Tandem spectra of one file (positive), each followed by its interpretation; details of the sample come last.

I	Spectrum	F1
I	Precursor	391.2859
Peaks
119.0839	8
133.1024	8 C10H13+
135.1171	10 C10H15+
151.1107	8
161.1347	10 C12H17+
169.1260	8
173.1328	8 C13H17+
213.1656	18 C16H21+
227.1873	8
309.2586	12 C23H33+ (loss of CH6O4)
313.2339	11
337.2525	17 C24H33O+ (loss of 3 H2O)
355.2649	100 C24H35O2+ (loss of 2 H2O)
356.2654	18
373.2771	72 C24H37O3+ (loss of H2O)
374.2759	13
389.2158	15
391.2856	25 C24H39O4+ (precursor)
[M+H-H2O]+ of C24H40O5; probably cholic acid, CC(CCC(=O)O)C1CCC2C3C(O)CC4CC(O)CCC4(C)C3CC(O)C12C or a near isomer. Confidence 0.72. Elutes at 4.7 min.
Candidates, with the chance of each: cholic acid, CC(CCC(=O)O)C1CCC2C3C(O)CC4CC(O)CCC4(C)C3CC(O)C12C as [M+H-H2O]+: 0.34 | CC(CCC(=O)O)C1CCC2C3CCC4CC(O)CCC4(C)C34OC4CC12C as [M+H]+: 0.04 | 3beta-Hydroxy-11-oxo-5beta-cholan-24-oic Acid, CC(CCC(=O)O)C1CCC2C3CCC4CC(O)CCC4(C)C3C(=O)CC12C as [M+H]+: 0.04 | CC(CCC(=O)O)C1CCC2C3C(O)CC4CC(O)CCC4(C)C3C(O)CC12C as [M+H-H2O]+: 0.04 | 3alpha,12alpha,15alpha-Trihydroxy-5beta-cholan-24-oic Acid, CC(CCC(=O)O)C1CC(O)C2C3CCC4CC(O)CCC4(C)C3CC(O)C12C as [M+H-H2O]+: 0.04 | something else: 0.50

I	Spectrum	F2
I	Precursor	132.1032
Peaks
86.0960	100 C5H12N+ (loss of CH2O2)
113.9639	6
117.0686	5
132.1025	70 C6H14NO2+ (precursor)
Likely formula C6H13NO2 ([M+H]+, ion C6H14NO2+). Confidence 0.78. Elutes at 4.7 min.
Candidates for C6H13NO2 [M+H]+, with the chance of each: Leucine, CC(C)CC(N)C(=O)O: 0.30 | Isoleucine, CCC(C)C(N)C(=O)O: 0.04 | something else: 0.66

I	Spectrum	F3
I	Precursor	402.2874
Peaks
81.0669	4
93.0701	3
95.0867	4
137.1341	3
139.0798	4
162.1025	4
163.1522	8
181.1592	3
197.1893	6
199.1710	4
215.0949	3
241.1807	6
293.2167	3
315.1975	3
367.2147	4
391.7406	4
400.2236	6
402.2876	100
Ion formula probably C21H40NO6+. A better scan would help confirm this. Elutes at 4.8 min.

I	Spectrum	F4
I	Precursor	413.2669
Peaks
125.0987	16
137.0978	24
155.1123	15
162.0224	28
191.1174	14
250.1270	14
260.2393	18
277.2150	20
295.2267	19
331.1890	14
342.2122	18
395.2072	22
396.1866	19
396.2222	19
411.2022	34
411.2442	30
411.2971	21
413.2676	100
Ion formula probably C24H38NaO4+. A better scan would help confirm this. Some main peaks are unassigned, so the spectrum may be mixed. Elutes at 4.8 min.

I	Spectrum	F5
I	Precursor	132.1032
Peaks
86.0967	100 C5H12N+ (loss of CH2O2)
113.9598	2
132.1039	55 C6H14NO2+ (precursor)
Likely formula C6H13NO2 ([M+H]+, ion C6H14NO2+). Class: Carboxylic acids and derivatives. Confidence 0.76. Elutes at 4.8 min.
Candidates for C6H13NO2 [M+H]+, with the chance of each: Isoleucine, CCC(C)C(N)C(=O)O: 0.13 | Leucine, CC(C)CC(N)C(=O)O: 0.05 | something else: 0.82

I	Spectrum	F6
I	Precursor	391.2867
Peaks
135.1185	5 C10H15+
145.1021	5 C11H13+
147.1172	6 C11H15+
149.1371	4
159.1184	16 C12H15+
161.1348	7 C12H17+
173.1345	5 C13H17+
177.1291	5 C12H17O+
199.1513	6 C15H19+
213.1684	6
251.2022	9 C16H27O2+
337.2545	17 C24H33O+ (loss of 3 H2O)
343.2668	7 C23H35O2+ (loss of CH4O2)
355.2644	100 C24H35O2+ (loss of 2 H2O)
356.2698	23
373.2751	91 C24H37O3+ (loss of H2O)
374.2769	16
391.2809	8
Tentatively cholic acid, CC(CCC(=O)O)C1CCC2C3C(O)CC4CC(O)CCC4(C)C3CC(O)C12C or a related isomer (C24H40O5, [M+H-H2O]+). Class: Steroids and steroid derivatives. Confidence 0.57. Elutes at 4.9 min.
Candidates, with the chance of each: 3beta-Hydroxy-11-oxo-5beta-cholan-24-oic Acid, CC(CCC(=O)O)C1CCC2C3CCC4CC(O)CCC4(C)C3C(=O)CC12C as [M+H]+: 0.06 | cholic acid, CC(CCC(=O)O)C1CCC2C3C(O)CC4CC(O)CCC4(C)C3CC(O)C12C as [M+H-H2O]+: 0.04 | 3a,7k-chenodeoxy-cholic-acid, CC(CCC(=O)O)C1CCC2C3C(=O)CC4CC(O)CCC4(C)C3CCC12C as [M+H]+: 0.04 | something else: 0.86

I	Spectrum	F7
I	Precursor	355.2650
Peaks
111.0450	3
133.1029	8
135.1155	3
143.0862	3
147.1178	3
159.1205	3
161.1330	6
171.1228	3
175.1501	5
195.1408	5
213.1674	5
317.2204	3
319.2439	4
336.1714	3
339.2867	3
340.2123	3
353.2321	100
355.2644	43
Ion formula probably C24H35O2+. A better scan would help confirm this. Some main peaks are unassigned, so the spectrum may be mixed. Elutes at 4.9 min.

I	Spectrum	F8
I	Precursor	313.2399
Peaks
83.0847	47 C6H11+
91.0549	35 C7H7+
95.0868	55 C7H11+
107.0885	31
109.0994	29
121.1029	40 C9H13+
123.1166	34 C9H15+
139.1133	37 C9H15O+
149.1350	69 C11H17+
162.0267	57
164.0192	30
173.1179	56 C9H17O3+
247.2460	48
265.2556	78
277.2201	100 C18H29O2+ (loss of 2 H2O)
295.2288	90 C18H31O3+ (loss of H2O)
296.2356	41
311.2973	60
Ion formula probably C18H33O4+. Confidence 0.68. Elutes at 4.9 min.

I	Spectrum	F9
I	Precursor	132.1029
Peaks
86.0962	100 C5H12N+ (loss of CH2O2)
87.0984	4
113.9646	13
132.1015	80 C6H14NO2+ (precursor)
Tentatively Leucine, CC(C)CC(N)C(=O)O or a related isomer (C6H13NO2, [M+H]+). A better scan would help confirm this. Confidence 0.53. Elutes at 4.9 min.
Candidates for C6H13NO2 [M+H]+, with the chance of each: Leucine, CC(C)CC(N)C(=O)O: 0.53 | Isoleucine, CCC(C)C(N)C(=O)O: 0.06 | something else: 0.41

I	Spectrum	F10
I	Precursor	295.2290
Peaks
83.0848	7 C6H11+
99.0797	24 C6H11O+
107.0863	7 C8H11+
119.0857	8 C9H11+
149.1005	7
151.1122	21 C10H15O+
152.1163	13
163.1114	9 C11H15O+
171.1022	14 C9H15O3+
172.1023	8
173.1255	8
179.1484	18
189.1121	25
259.2043	7 C18H27O+ (loss of 2 H2O)
277.2204	100 C18H29O2+ (loss of H2O)
278.2222	19
293.2160	18
295.2293	98 C18H31O3+ (precursor)
Ion formula probably C18H31O3+. Confidence 0.86. Elutes at 4.9 min.

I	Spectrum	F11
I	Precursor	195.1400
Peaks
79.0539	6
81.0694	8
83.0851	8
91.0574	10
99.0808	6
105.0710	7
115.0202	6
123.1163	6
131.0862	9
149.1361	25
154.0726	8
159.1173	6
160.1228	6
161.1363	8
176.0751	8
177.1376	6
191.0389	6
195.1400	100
Ion formula probably C12H19O2+. A better scan would help confirm this. Elutes at 4.9 min.

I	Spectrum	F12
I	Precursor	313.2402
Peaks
85.0286	25 C4H5O2+
109.0998	39
111.1169	21 C8H15+
125.0960	27 C8H13O+
145.1026	20 C11H13+
150.1359	27
151.1159	19
155.1091	55 C9H15O2+
173.1210	34
211.1340	18 C12H19O3+
247.2430	42
265.2551	44
275.2101	25
277.2205	74 C18H29O2+ (loss of 2 H2O)
293.2139	24
295.2278	100 C18H31O3+ (loss of H2O)
296.2389	22
311.2979	56
Ion formula probably C18H33O4+. Confidence 0.68. Elutes at 4.9 min.

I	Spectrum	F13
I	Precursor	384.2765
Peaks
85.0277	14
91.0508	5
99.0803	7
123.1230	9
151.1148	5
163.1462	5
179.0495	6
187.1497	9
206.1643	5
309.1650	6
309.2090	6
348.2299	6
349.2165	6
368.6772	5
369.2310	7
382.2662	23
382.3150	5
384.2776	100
Ion formula probably C21H38NO5+. A better scan would help confirm this. Elutes at 4.9 min.

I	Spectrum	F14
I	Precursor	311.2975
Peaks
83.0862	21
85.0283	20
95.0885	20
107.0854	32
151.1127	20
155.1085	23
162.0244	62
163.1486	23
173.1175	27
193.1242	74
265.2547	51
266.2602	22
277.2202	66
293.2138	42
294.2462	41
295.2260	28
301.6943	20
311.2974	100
Ion formula probably C20H39O2+. A better scan would help confirm this. Some main peaks are unassigned, so the spectrum may be mixed. Elutes at 4.9 min.

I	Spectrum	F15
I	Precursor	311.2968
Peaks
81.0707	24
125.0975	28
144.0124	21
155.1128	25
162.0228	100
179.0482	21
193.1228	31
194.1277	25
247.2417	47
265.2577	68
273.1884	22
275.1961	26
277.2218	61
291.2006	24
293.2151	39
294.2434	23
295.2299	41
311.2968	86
Ion formula probably C20H39O2+. A better scan would help confirm this. Some main peaks are unassigned, so the spectrum may be mixed. Elutes at 5.0 min.

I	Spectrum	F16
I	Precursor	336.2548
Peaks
81.0698	3 C6H9+
97.1014	2 C7H13+
125.0954	3 C8H13O+
149.1391	2
179.1333	7
181.0844	2
192.1387	3 C12H18NO+
203.1118	2
222.1165	2 C12H16NO3+
248.9474	2
273.1866	2 C18H25O2+ (loss of C2H9NO)
289.2111	2
290.2422	2
316.2274	2
318.2452	27 C20H32NO2+ (loss of H2O)
319.2452	4
328.0434	2
336.2547	100 C20H34NO3+ (precursor)
Ion formula probably C20H34NO3+. Confidence 0.69. Elutes at 5.0 min.

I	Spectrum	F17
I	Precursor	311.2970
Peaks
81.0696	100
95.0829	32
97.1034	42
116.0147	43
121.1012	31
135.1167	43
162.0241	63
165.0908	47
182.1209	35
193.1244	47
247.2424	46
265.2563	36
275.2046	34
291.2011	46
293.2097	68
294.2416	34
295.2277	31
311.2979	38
Ion formula probably C20H39O2+. A better scan would help confirm this. Elutes at 5.0 min.

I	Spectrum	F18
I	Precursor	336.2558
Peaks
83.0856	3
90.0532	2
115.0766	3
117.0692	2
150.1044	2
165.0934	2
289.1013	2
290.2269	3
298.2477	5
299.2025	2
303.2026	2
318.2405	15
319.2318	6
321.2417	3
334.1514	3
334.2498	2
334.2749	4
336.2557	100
Ion formula probably C20H34NO3+. Elutes at 5.0 min.

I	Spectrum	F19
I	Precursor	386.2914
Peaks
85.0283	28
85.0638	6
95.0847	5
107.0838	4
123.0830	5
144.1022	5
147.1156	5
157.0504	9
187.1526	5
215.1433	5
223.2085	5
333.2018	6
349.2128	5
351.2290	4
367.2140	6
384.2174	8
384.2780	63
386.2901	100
Ion formula probably C21H40NO5+. A better scan would help confirm this. Elutes at 5.0 min.

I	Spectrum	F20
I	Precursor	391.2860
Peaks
81.0700	6 C6H9+
122.0279	17
135.1179	8 C10H15+
147.1182	7 C11H15+
159.1194	18 C12H15+
161.1348	11 C12H17+
185.1330	6 C14H17+
223.2062	7 C15H27O+
235.2097	13 C16H27O+
253.2165	6 C16H29O2+
269.2114	10 C16H29O3+
337.2526	17 C24H33O+ (loss of 3 H2O)
355.2657	98 C24H35O2+ (loss of 2 H2O)
356.2671	23
373.2751	100 C24H37O3+ (loss of H2O)
374.2368	16
374.2783	28
391.2861	7 C24H39O4+ (precursor)
Tentatively cholic acid, CC(CCC(=O)O)C1CCC2C3C(O)CC4CC(O)CCC4(C)C3CC(O)C12C or a related isomer (C24H40O5, [M+H-H2O]+). Confidence 0.56. Elutes at 5.0 min.
Candidates, with the chance of each: 3beta-Hydroxy-11-oxo-5beta-cholan-24-oic Acid, CC(CCC(=O)O)C1CCC2C3CCC4CC(O)CCC4(C)C3C(=O)CC12C as [M+H]+: 0.06 | cholic acid, CC(CCC(=O)O)C1CCC2C3C(O)CC4CC(O)CCC4(C)C3CC(O)C12C as [M+H-H2O]+: 0.04 | 3a,7k-chenodeoxy-cholic-acid, CC(CCC(=O)O)C1CCC2C3C(=O)CC4CC(O)CCC4(C)C3CCC12C as [M+H]+: 0.04 | something else: 0.86

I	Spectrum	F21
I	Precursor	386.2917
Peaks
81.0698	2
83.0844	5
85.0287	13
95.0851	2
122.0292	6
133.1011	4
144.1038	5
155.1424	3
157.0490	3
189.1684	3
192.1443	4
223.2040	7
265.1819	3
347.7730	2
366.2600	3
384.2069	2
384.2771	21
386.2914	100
Composition C21H40NO5+; not identified further. A better scan would help confirm this. Elutes at 5.0 min.

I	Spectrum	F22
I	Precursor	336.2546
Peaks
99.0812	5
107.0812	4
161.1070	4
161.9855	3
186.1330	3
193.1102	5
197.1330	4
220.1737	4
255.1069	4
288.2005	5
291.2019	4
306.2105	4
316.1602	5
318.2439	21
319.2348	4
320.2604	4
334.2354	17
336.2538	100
Ion formula probably C20H34NO3+. Elutes at 5.0 min.

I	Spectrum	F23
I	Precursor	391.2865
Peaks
119.0862	6 C9H11+
122.0282	13
147.1179	8 C11H15+
159.1189	14 C12H15+
161.1345	15 C12H17+
173.1352	7 C13H17+
223.2079	10 C15H27O+
235.2081	11 C16H27O+
253.2186	7 C16H29O2+
269.2133	13 C16H29O3+
337.2542	13 C24H33O+ (loss of 3 H2O)
355.2650	100 C24H35O2+ (loss of 2 H2O)
356.2701	30
373.2758	91 C24H37O3+ (loss of H2O)
374.2396	16
374.2781	20
375.2267	7
391.2857	6 C24H39O4+ (precursor)
Tentatively cholic acid, CC(CCC(=O)O)C1CCC2C3C(O)CC4CC(O)CCC4(C)C3CC(O)C12C or a related isomer (C24H40O5, [M+H-H2O]+). Confidence 0.56. Elutes at 5.0 min.
Candidates, with the chance of each: 3beta-Hydroxy-11-oxo-5beta-cholan-24-oic Acid, CC(CCC(=O)O)C1CCC2C3CCC4CC(O)CCC4(C)C3C(=O)CC12C as [M+H]+: 0.06 | cholic acid, CC(CCC(=O)O)C1CCC2C3C(O)CC4CC(O)CCC4(C)C3CC(O)C12C as [M+H-H2O]+: 0.04 | 3a,7k-chenodeoxy-cholic-acid, CC(CCC(=O)O)C1CCC2C3C(=O)CC4CC(O)CCC4(C)C3CCC12C as [M+H]+: 0.04 | something else: 0.86

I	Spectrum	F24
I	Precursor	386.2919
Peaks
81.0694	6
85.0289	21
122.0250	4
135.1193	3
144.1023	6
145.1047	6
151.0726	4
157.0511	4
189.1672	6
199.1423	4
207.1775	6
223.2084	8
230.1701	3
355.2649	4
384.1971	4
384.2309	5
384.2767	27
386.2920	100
Ion formula probably C21H40NO5+. Elutes at 5.0 min.

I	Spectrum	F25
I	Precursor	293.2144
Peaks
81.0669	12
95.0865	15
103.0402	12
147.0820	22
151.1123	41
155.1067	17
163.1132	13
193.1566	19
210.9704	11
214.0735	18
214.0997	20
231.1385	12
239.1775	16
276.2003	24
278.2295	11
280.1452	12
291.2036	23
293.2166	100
Ion formula probably C18H29O3+. A better scan would help confirm this. Elutes at 5.1 min.

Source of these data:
Sample origin: Mus musculus
Instrument: maXis
Preparation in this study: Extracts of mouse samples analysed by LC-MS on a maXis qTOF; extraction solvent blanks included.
Sample metadata: genotype: Cd8a knockout; model: MUP-uPA
Data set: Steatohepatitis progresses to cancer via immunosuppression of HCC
Tags: HCC, NAFLD, NASH
